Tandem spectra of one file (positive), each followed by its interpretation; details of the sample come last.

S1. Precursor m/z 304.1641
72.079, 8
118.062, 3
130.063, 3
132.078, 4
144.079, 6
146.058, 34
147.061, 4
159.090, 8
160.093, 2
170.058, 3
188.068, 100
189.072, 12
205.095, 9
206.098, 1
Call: Tentatively Val-trp, CC(C)C(N)C(=O)NC(Cc1c[nH]c2ccccc12)C(=O)O or a related isomer (C16H21N3O3, [M+H]+). tR 2.6 min.
Fragment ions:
72.079 = C4H10N+
144.079 = C10H10N+ (loss of C6H12N2O3)
146.058 = C9H8NO+ (loss of C7H14N2O2)
159.090 = C10H11N2+ (loss of C6H11NO3)
188.068 = C11H10NO2+ (loss of C5H12N2O)
205.095 = C11H13N2O2+ (loss of C5H9NO)
Chance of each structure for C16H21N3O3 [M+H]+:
Val-trp, CC(C)C(N)C(=O)NC(Cc1c[nH]c2ccccc12)C(=O)O (0.63)
2-(2-aminopentanoylamino)-3-(1H-indol-3-yl)propanoic acid, CCCC(N)C(=O)NC(Cc1c[nH]c2ccccc12)C(=O)O (0.07)
tryptophylvaline, CC(C)C(NC(=O)C(N)Cc1c[nH]c2ccccc12)C(=O)O (0.04)
not listed (0.26)

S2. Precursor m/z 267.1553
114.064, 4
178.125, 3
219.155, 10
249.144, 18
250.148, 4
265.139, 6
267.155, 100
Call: Tentatively Brassylic acid, O=C(O)CCCCCCCCCCCC(=O)O or a related isomer (C13H24O4, [M+Na]+). tR 3.4 min.
Fragment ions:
219.155 = C11H23O4+ (loss of C2HNa)
249.144 = C13H22NaO3+ (loss of H2O)
267.155 = precursor
Chance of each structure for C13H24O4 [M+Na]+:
Brassylic acid, O=C(O)CCCCCCCCCCCC(=O)O (0.38)
7-Megastigmene-3,5,6,9-tetraol, CC(O)C=CC1(O)C(C)(C)CC(O)CC1(C)O (0.03)
not listed (0.59)

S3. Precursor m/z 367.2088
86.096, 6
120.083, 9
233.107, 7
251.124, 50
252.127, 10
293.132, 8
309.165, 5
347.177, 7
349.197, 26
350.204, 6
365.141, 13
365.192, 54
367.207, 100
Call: Precursor loses H2O to 349.197. Low-mass fragments fit 86.096 C5H12N+. tR 3.9 min.

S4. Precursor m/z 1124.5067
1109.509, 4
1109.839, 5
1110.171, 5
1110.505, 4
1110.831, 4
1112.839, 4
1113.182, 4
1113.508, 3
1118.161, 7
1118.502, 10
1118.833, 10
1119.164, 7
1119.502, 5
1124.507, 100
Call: No confident match or formula. tR 3.5 min.

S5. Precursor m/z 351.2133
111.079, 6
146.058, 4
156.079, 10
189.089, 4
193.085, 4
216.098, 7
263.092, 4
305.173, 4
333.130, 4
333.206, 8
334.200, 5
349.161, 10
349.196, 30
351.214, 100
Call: Ion formula probably C18H32NaO5+. This scan alone may not settle the call. tR 3.9 min.

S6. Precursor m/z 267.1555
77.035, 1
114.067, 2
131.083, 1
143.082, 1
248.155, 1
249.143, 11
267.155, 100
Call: Ion formula probably C13H24NaO4+. tR 3.4 min.
Fragment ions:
249.143 = C13H22NaO3+ (loss of H2O)
267.155 = precursor

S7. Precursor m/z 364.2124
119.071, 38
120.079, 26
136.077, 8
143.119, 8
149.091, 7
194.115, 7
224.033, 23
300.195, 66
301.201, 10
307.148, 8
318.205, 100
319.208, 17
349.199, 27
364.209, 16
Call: Likely formula C20H29NO5 ([M+H]+, ion C20H30NO5+). This scan alone may not settle the call. tR 3.8 min.
Fragment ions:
120.079 = C8H10N+
194.115 = C11H16NO2+ (loss of C9H14O3)
300.195 = C19H26NO2+ (loss of CH2O2 + H2O)
307.148 = C17H23O5+ (loss of C3H7N)
318.205 = C19H28NO3+ (loss of CH2O2)
364.209 = precursor
Chance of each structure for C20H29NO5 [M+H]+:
O=C(O)CCCCCCCCCC(=O)NC(Cc1ccccc1)C(=O)O (in silico) (0.11)
not listed (0.89)

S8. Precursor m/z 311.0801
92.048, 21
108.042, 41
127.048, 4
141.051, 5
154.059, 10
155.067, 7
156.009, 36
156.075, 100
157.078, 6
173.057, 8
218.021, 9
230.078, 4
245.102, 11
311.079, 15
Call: Likely Sulfadimethoxine, COc1cc(NS(=O)(=O)c2ccc(N)cc2)nc(OC)n1 (C12H14N4O4S, [M+H]+). tR 3.9 min.
Fragment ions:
92.048 = C6H6N+ from *c1ccc(N)cc1
108.042 = C6H6NO+
154.059 = C6H8N3O2+ from *Nc1cc(OC)nc(OC)n1
156.009 = C6H6NO2S+ from *S(=O)(=O)c1ccc(N)cc1
156.075 = C6H10N3O2+ from *Nc1cc(OC)nc(OC)n1
218.021 = C6H8N3O4S+ from *S(=O)(=O)Nc1cc(OC)nc(OC)n1
245.102 = C12H13N4O2+ (loss of H2O2S)
311.079 = precursor
Chance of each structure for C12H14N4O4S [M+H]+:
Sulfadimethoxine, COc1cc(NS(=O)(=O)c2ccc(N)cc2)nc(OC)n1 (0.79)
sulphamoprine, COc1cc(OC)nc(NS(=O)(=O)c2ccc(N)cc2)n1 (0.09)
Sulfadoxine, COc1ncnc(NS(=O)(=O)c2ccc(N)cc2)c1OC (0.05)
not listed (0.07)

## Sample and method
Species: Homo sapiens
Instrument: maXis
Material: vaginal swab
Treatment: before probiotic supplement
Method: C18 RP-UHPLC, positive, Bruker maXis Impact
Clinical group: pregnant
Project: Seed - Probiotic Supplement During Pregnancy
